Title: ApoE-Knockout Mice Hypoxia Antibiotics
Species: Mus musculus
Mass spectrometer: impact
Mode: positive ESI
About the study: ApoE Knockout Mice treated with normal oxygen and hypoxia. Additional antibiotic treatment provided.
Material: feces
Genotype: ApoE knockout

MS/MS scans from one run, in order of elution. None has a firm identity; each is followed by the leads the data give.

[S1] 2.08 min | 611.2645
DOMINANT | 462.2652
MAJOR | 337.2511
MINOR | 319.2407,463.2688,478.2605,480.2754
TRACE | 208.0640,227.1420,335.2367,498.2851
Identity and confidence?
C26H47N2O10S2+; most likely C26H43NO10S2 as [M+NH4]+. No structure assigned. This scan alone may not settle the call. Confidence 0.76.
Peak assignments: m/z 480.2754 C22H42NO10+; m/z 462.2652 C22H40NO9+; m/z 227.1420 C16H19O+; m/z 208.0640 C7H14NO4S+

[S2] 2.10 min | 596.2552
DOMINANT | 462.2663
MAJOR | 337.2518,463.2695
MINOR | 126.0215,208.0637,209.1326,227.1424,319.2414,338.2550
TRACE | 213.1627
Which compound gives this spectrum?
Tentatively 3-Sulfocholyltaurine, CC(CCC(=O)NCCS(=O)(=O)O)C1CCC2C3C(O)CC4CC(OS(=O)(=O)O)CCC4(C)C3CC(O)C12C or a related isomer (C26H45NO10S2, [M+H]+). Likely class: Steroids and steroid derivatives. Confidence 0.53.
Peak assignments: m/z 337.2518 C24H33O+; m/z 319.2414 C24H31+; m/z 227.1424 C16H19O+; m/z 213.1627 C16H21+; m/z 209.1326 C16H17+; m/z 208.0637 C7H14NO4S+; m/z 126.0215 C2H8NO3S+
Candidates for C26H45NO10S2 [M+H]+, with the chance of each: 3-Sulfocholyltaurine, CC(CCC(=O)NCCS(=O)(=O)O)C1CCC2C3C(O)CC4CC(OS(=O)(=O)O)CCC4(C)C3CC(O)C12C 40%; CC(CCC(=O)NCCS(=O)(=O)O)C1CCC2C3C(OS(=O)(=O)O)CC4CC(O)CCC4(C)C3CC(O)C12C 13%; CC(CCC(=O)NCCS(=O)(=O)O)C1CCC2C3C(OS(=O)(=O)O)C(O)C4CC(O)CCC4(C)C3CCC12C 6%; none of these 41%

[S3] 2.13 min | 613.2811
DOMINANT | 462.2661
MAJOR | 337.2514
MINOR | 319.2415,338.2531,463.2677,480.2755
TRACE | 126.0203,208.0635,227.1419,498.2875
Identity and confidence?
Tentatively 3-Sulfocholyltaurine, CC(CCC(=O)NCCS(=O)(=O)O)C1CCC2C3C(O)CC4CC(OS(=O)(=O)O)CCC4(C)C3CC(O)C12C or a related isomer (C26H45NO10S2, [M+NH4]+). Likely class: Steroids and steroid derivatives. Confidence 0.52.
Peak assignments: m/z 498.2875 C23H48NO6S2+; m/z 480.2755 C22H42NO10+; m/z 227.1419 C16H19O+; m/z 208.0635 C7H14NO4S+
Candidates for C26H45NO10S2 [M+NH4]+, with the chance of each: 3-Sulfocholyltaurine, CC(CCC(=O)NCCS(=O)(=O)O)C1CCC2C3C(O)CC4CC(OS(=O)(=O)O)CCC4(C)C3CC(O)C12C 28%; CC(CCC(=O)NCCS(=O)(=O)O)C1CCC2C3C(OS(=O)(=O)O)CC4CC(O)CCC4(C)C3CC(O)C12C 14%; CC(CCC(=O)NCCS(=O)(=O)O)C1CCC2C3C(O)CC4CC(O)CCC4(C)C3CC(OS(=O)(=O)O)C12C (in silico) 3%; none of these 55%

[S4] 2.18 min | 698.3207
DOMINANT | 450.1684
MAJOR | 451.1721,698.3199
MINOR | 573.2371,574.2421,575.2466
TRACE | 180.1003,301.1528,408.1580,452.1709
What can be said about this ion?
C35H48N5O8S+; most likely C35H47N5O8S as [M+H]+. No structure assigned. Confidence 0.74.
Peak assignments: m/z 698.3199 C35H48N5O8S+ (precursor); m/z 408.1580 C19H26N3O5S+; m/z 180.1003 C10H14NO2+
Candidates for C35H47N5O8S [M+H]+, with the chance of each: C=CC1=C(C)C(Cc2[nH]c(Cc3[nH]c(CC4NC(=O)C(CC)=C4C)c(C)c3CCC(=O)O)c(CCC(=O)NCCS(=O)(=O)O)c2C)NC1=O (in silico) 15%; none of these 85%

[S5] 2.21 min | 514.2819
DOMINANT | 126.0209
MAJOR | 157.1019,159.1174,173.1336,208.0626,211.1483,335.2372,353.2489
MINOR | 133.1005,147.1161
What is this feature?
C26H44NO7S+; most likely C26H43NO7S as [M+H]+. No structure assigned. Likely class: Steroids and steroid derivatives. Confidence 0.82.
Peak assignments: m/z 353.2489 C21H37O2S+; m/z 211.1483 C16H19+; m/z 208.0626 C7H14NO4S+; m/z 147.1161 C11H15+; m/z 133.1005 C10H13+; m/z 126.0209 C2H8NO3S+
Candidates for C26H43NO7S [M+H]+, with the chance of each: CC(C=CC(=O)NCCS(=O)(=O)O)C1CCC2C3C(O)C(O)C4CC(O)CCC4(C)C3CCC12C 16%; CC(CCC(=O)NCCS(=O)(=O)O)C1CCC2C3C(OO)C=C4CC(O)CCC4(C)C3CCC12C (in silico) 6%; none of these 78%

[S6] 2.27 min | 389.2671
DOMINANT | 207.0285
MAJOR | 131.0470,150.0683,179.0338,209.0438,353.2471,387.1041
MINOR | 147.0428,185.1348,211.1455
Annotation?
Tentative composition C24H37O4+.

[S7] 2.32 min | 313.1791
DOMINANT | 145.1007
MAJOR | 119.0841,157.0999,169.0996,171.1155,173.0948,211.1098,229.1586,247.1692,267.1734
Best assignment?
Ion formula C20H25O3+; adduct and structure open. This scan alone may not settle the call. Confidence 0.93.
Peak assignments: m/z 267.1734 C19H23O+ (loss of CH2O2); m/z 247.1692 C16H23O2+ (loss of C4H2O); m/z 229.1586 C16H21O+ (loss of C4H4O2); m/z 211.1098 C15H15O+; m/z 173.0948 C12H13O+; m/z 171.1155 C13H15+; m/z 169.0996 C13H13+; m/z 157.0999 C12H13+; m/z 145.1007 C11H13+; m/z 119.0841 C9H11+

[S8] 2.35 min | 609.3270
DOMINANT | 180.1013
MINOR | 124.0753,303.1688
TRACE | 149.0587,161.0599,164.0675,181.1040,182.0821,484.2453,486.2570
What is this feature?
C33H45N4O7+; most likely C33H44N4O7 as [M+H]+. No structure assigned. Likely class: Tetrapyrroles and derivatives. Confidence 0.83.
Peak assignments: m/z 486.2570 C26H36N3O6+; m/z 303.1688 C17H23N2O3+; m/z 180.1013 C10H14NO2+; m/z 161.0599 C10H9O2+; m/z 149.0587 C9H9O2+; m/z 124.0753 C7H10NO+
Candidates for C33H44N4O7 [M+H]+, with the chance of each: CCC1=C(C)C(Cc2[nH]c(Cc3[nH]c(CC4NC(=O)C(C)=C4CCO)c(C)c3CCC(=O)O)c(CCC(=O)O)c2C)NC1=O 30%; CC=C1C(=O)NC(Cc2[nH]c(Cc3[nH]c(=CC4NC(=O)C(C)C4CC)c(=CO)c3CCC(=O)O)c(CCC(=O)O)c2C)C1C 4%; CCC1C(=O)NC(Cc2[nH]c(Cc3[nH]c(C=C4NC(=O)C(C)C4CC)c(C)c3CCC(=O)O)c(CCC(=O)O)c2C)C1=CO 4%; none of these 62%

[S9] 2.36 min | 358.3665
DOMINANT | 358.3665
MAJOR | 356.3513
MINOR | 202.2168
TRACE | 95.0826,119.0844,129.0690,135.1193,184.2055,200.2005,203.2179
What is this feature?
C22H48NO2+; most likely C22H48NO2 as [M]+. No structure assigned.

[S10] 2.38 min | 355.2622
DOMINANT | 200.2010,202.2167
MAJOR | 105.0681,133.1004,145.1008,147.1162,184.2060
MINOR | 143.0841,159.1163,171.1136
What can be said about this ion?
Ion formula C24H35O2+; adduct and structure open. This scan alone may not settle the call. Some main peaks are unassigned, so the spectrum may be mixed.

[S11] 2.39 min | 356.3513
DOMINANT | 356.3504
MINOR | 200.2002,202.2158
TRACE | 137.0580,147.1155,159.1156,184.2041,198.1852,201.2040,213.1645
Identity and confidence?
Tentative composition C22H46NO2+. Confidence 0.88.
Peak assignments: m/z 356.3504 C22H46NO2+ (precursor); m/z 202.2158 C12H28NO+; m/z 200.2002 C12H26NO+; m/z 198.1852 C12H24NO+; m/z 184.2041 C12H26N+; m/z 147.1155 C11H15+

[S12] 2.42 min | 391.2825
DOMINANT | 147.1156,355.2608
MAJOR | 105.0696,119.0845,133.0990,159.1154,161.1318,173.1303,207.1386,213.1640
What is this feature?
C24H39O4+; most likely C24H38O4 as [M+H]+. No structure assigned. Likely class: Steroids and steroid derivatives. Confidence 0.78.
Peak assignments: m/z 355.2608 C24H35O2+ (loss of 2 H2O); m/z 213.1640 C16H21+; m/z 161.1318 C12H17+; m/z 159.1154 C12H15+; m/z 147.1156 C11H15+; m/z 119.0845 C9H11+; m/z 105.0696 C8H9+
Candidates, with the chance of each: CC(CCC(=O)O)C1CCC2C3CC(=O)C4CC(O)CCC4(C)C3CCC12C as [M+H]+ 16%; 3beta,7beta-Dihydroxychol-5-en-24-oic Acid, CC(CCC(=O)O)C1CCC2C3C(O)C=C4CC(O)CCC4(C)C3CCC12C as [M+H]+ 6%; Muricholic acid, CC(CCC(=O)O)C1CCC2C3C(O)C(O)C4CC(O)CCC4(C)C3CCC12C as [M+H-H2O]+ 4%; 12alpha-hydroxy-3-oxo-5beta-cholan-24-oate, CC(CCC(=O)O)C1CCC2C3CCC4CC(=O)CCC4(C)C3CC(O)C12C as [M+H]+ 4%; none of these 70%

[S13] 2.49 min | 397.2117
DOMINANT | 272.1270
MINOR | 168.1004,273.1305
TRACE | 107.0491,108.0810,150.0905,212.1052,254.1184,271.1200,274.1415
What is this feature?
C23H29N2O4+; most likely C23H28N2O4 as [M+H]+. No structure assigned. This scan alone may not settle the call. Confidence 0.73.
Peak assignments: m/z 274.1415 C16H20NO3+; m/z 272.1270 C16H18NO3+; m/z 212.1052 C14H14NO+; m/z 168.1004 C9H14NO2+; m/z 150.0905 C9H12NO+; m/z 108.0810 C7H10N+; m/z 107.0491 C7H7O+

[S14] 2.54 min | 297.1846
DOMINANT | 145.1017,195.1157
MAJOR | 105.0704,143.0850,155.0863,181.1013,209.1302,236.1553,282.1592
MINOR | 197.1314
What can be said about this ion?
Ion formula C20H25O2+; adduct and structure open. Confidence 1.00.
Peak assignments: m/z 282.1592 C19H22O2+•; m/z 236.1553 C18H20+•; m/z 209.1302 C16H17+ (loss of C4H8O2); m/z 197.1314 C15H17+; m/z 195.1157 C15H15+; m/z 181.1013 C14H13+; m/z 143.0850 C11H11+; m/z 105.0704 C8H9+
Candidates, with the chance of each: 15-Hydroxy-6-en-dehydroabietic acid, CC(C)(O)c1ccc2c(c1)C=CC1C(C)(C(=O)O)CCCC21C as [M+H-H2O]+ 7%; C=C(C)c1ccc2c(c1)C=CC1C(C)(C(=O)O)CCCC21C as [M+H]+ 5%; none of these 88%

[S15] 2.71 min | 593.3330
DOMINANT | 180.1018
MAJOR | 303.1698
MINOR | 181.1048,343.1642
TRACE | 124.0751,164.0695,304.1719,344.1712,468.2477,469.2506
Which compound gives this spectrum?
Tentatively Urobilinogen, CCC1=C(C)C(Cc2[nH]c(Cc3[nH]c(CC4NC(=O)C(C)=C4CC)c(C)c3CCC(=O)O)c(CCC(=O)O)c2C)NC1=O (C33H44N4O6, [M+H]+). Likely class: Tetrapyrroles and derivatives. Confidence 0.65.
Peak assignments: m/z 468.2477 C26H34N3O5+; m/z 343.1642 C19H23N2O4+; m/z 303.1698 C17H23N2O3+; m/z 180.1018 C10H14NO2+
Candidates for C33H44N4O6 [M+H]+, with the chance of each: Urobilinogen, CCC1=C(C)C(Cc2[nH]c(Cc3[nH]c(CC4NC(=O)C(C)=C4CC)c(C)c3CCC(=O)O)c(CCC(=O)O)c2C)NC1=O 65%; CCC1=C(C)C(Cc2[nH]c(Cc3[nH]c(CC4NC(=O)C(CC)=C4C)c(C)c3CCC(=O)O)c(CCC(=O)O)c2C)NC1=O 6%; none of these 29%

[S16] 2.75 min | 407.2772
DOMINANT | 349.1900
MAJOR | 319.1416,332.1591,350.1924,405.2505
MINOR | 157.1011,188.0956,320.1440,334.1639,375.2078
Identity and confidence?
Tentative composition C24H39O5+. Some main peaks are unassigned, so the spectrum may be mixed.

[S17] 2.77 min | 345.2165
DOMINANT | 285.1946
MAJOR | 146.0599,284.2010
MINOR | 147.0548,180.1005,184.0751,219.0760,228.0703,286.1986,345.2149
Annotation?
C20H29N2O3+; most likely C20H28N2O3 as [M+H]+. No structure assigned. This scan alone may not settle the call. Confidence 0.73.
Peak assignments: m/z 345.2149 C20H29N2O3+ (precursor); m/z 285.1946 C18H25N2O+ (loss of C2H4O2); m/z 284.2010 C19H26NO+ (loss of CH3NO2); m/z 219.0760 C11H11N2O3+; m/z 184.0751 C12H10NO+; m/z 180.1005 C10H14NO2+; m/z 147.0548 C8H7N2O+; m/z 146.0599 C9H8NO+

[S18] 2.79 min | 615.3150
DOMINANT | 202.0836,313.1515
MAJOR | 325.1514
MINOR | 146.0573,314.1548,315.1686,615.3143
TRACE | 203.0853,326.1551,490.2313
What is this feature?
Likely Urobilinogen, CCC1=C(C)C(Cc2[nH]c(Cc3[nH]c(CC4NC(=O)C(C)=C4CC)c(C)c3CCC(=O)O)c(CCC(=O)O)c2C)NC1=O (C33H44N4O6, [M+Na]+). Likely class: Tetrapyrroles and derivatives. Confidence 0.72.
Peak assignments: m/z 615.3143 C33H44N4NaO6+ (precursor); m/z 202.0836 C10H13NNaO2+; m/z 146.0573 C7H9NNaO+
Candidates for C33H44N4O6 [M+Na]+, with the chance of each: Urobilinogen, CCC1=C(C)C(Cc2[nH]c(Cc3[nH]c(CC4NC(=O)C(C)=C4CC)c(C)c3CCC(=O)O)c(CCC(=O)O)c2C)NC1=O 72%; CCC1=C(C)C(Cc2[nH]c(Cc3[nH]c(CC4NC(=O)C(CC)=C4C)c(C)c3CCC(=O)O)c(CCC(=O)O)c2C)NC1=O 8%; none of these 20%

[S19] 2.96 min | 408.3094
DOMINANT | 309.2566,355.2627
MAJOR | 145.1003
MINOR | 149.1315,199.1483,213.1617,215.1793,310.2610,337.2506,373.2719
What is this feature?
Tentatively 12-Ketolithocholic acid, CC(CCC(=O)O)C1CCC2C3CCC4CC(O)CCC4(C)C3CC(=O)C12C (C24H38O4, [M+NH4]+). Likely class: Steroids and steroid derivatives. Confidence 0.56.
Peak assignments: m/z 373.2719 C24H37O3+ (loss of H2O + NH3); m/z 355.2627 C24H35O2+ (loss of 2 H2O + NH3); m/z 337.2506 C24H33O+ (loss of H9NO3); m/z 309.2566 C23H33+ (loss of CH9NO4); m/z 215.1793 C16H23+; m/z 213.1617 C16H21+; m/z 199.1483 C15H19+; m/z 149.1315 C11H17+; m/z 145.1003 C11H13+
Candidates for C24H38O4 [M+NH4]+, with the chance of each: 12-Ketolithocholic acid, CC(CCC(=O)O)C1CCC2C3CCC4CC(O)CCC4(C)C3CC(=O)C12C 56%; 7beta-Hydroxy-12-oxo-5beta-cholan-24-oic Acid, CC(CCC(=O)O)C1CCC2C3C(O)CC4CCCCC4(C)C3CC(=O)C12C 7%; 3a,7k-chenodeoxy-cholic-acid, CC(CCC(=O)O)C1CCC2C3C(=O)CC4CC(O)CCC4(C)C3CCC12C 6%; none of these 31%

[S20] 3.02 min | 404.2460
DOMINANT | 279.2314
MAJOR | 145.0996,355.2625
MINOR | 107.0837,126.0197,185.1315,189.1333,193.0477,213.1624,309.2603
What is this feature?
Tentatively the lipid FA 18:2;O amide of taurine (C20H37NO5S, [M+H]+). This scan alone may not settle the call. Confidence 0.71.
Peak assignments: m/z 279.2314 C18H31O2+; m/z 213.1624 C16H21+; m/z 193.0477 C10H9O4+; m/z 185.1315 C14H17+; m/z 145.0996 C11H13+

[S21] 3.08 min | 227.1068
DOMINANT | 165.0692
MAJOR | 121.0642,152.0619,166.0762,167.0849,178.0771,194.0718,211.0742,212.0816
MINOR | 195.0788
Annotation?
Tentatively Pinosylvin methyl ether, COc1cc(O)cc(C=Cc2ccccc2)c1 (C15H14O2, [M+H]+). Likely class: Stilbenes. Confidence 0.62.
Peak assignments: m/z 212.0816 C14H12O2+•; m/z 211.0742 C14H11O2+ (loss of CH4); m/z 195.0788 C14H11O+ (loss of CH4O); m/z 194.0718 C14H10O+•; m/z 178.0771 C14H10+•; m/z 167.0849 C13H11+ (loss of C2H4O2); m/z 166.0762 C13H10+•; m/z 165.0692 C13H9+ (loss of C2H6O2); m/z 152.0619 C12H8+•; m/z 121.0642 C8H9O+
Candidates for C15H14O2 [M+H]+, with the chance of each: Pinosylvin methyl ether, COc1cc(O)cc(C=Cc2ccccc2)c1 62%; 5-methoxy-2-[(E)-2-phenylethenyl]phenol, COc1ccc(C=Cc2ccccc2)c(O)c1 6%; none of these 32%

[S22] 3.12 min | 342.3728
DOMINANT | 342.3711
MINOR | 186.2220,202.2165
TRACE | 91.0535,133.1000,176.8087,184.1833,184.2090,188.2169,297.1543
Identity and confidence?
Tentative composition C22H48NO+.

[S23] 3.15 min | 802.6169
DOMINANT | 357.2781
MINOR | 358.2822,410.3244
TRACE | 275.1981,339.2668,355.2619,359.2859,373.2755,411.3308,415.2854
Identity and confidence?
Likely Deoxycholic acid, CC(CCC(=O)O)C1CCC2C3CCC4CC(O)CCC4(C)C3CC(O)C12C or a close isomer (C24H40O4, [2M+NH4]+). Likely class: Steroids and steroid derivatives. Another ion of the same compound would help confirm this. Confidence 0.82.
Peak assignments: m/z 410.3244 C24H44NO4+; m/z 357.2781 C24H37O2+; m/z 355.2619 C24H35O2+; m/z 339.2668 C24H35O+; m/z 275.1981 C18H27O2+

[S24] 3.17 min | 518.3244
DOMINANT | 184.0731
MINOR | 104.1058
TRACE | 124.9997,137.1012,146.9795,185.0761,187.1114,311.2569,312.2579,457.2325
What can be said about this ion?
Likely the lipid LPC 18:3 (C26H48NO7P, [M+H]+). Confidence 0.71.
Peak assignments: m/z 311.2569 C19H35O3+; m/z 187.1114 C13H15O+; m/z 184.0731 C5H15NO4P+; m/z 124.9997 C2H6O4P+; m/z 104.1058 C5H14NO+

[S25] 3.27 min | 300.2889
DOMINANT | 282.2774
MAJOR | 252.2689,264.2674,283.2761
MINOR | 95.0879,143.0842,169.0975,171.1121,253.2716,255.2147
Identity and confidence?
Tentatively the lipid SPB 18:1;O2 (C18H37NO2, [M+H]+). Confidence 0.58.
Peak assignments: m/z 282.2774 C18H36NO+ (loss of H2O); m/z 264.2674 C18H34N+ (loss of 2 H2O); m/z 252.2689 C17H34N+ (loss of CH4O2)

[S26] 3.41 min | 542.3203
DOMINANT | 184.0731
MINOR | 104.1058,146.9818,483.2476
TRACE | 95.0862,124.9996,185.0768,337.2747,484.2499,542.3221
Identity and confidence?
Tentative composition C26H50NNaO7P+. Likely class: Glycerophospholipids. Confidence 0.87.
Peak assignments: m/z 542.3221 C26H50NNaO7P+ (precursor); m/z 483.2476 C23H41NaO7P+ (loss of C3H9N); m/z 146.9818 C2H5NaO4P+; m/z 104.1058 C5H14NO+

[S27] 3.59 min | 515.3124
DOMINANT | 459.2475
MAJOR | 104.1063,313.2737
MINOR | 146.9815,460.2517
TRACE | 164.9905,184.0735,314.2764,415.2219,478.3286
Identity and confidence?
Precursor loses C4H8 to 459.2475. By mass alone: 104.1063 C5H14NO+. No confident formula. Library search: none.

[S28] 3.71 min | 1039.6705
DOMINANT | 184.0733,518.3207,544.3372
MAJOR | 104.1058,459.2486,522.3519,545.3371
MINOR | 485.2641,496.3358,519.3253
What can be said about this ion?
Likely the lipid LPC 18:2 (C26H50NO7P, [2M+H]+). Another ion of the same compound would help confirm this. Confidence 0.83.
Peak assignments: m/z 496.3358 C24H51NO7P+; m/z 184.0733 C5H15NO4P+; m/z 104.1058 C5H14NO+

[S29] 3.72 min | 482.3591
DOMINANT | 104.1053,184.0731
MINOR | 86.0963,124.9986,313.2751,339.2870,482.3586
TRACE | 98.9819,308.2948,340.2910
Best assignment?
Likely the lipid LPC O-16:0 (C24H52NO6P, [M+H]+). Confidence 0.73.
Peak assignments: m/z 482.3586 C24H53NO6P+ (precursor); m/z 339.2870 C21H39O3+; m/z 313.2751 C22H35N+•; m/z 184.0731 C5H15NO4P+; m/z 124.9986 C2H6O4P+; m/z 86.0963 C5H12N+

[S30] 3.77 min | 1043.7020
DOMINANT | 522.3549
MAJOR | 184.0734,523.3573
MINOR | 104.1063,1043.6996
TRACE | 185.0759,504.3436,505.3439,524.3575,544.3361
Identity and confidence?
Ion formula C52H105N2O14P2+; adduct and structure open. Some main peaks are unassigned, so the spectrum may be mixed.
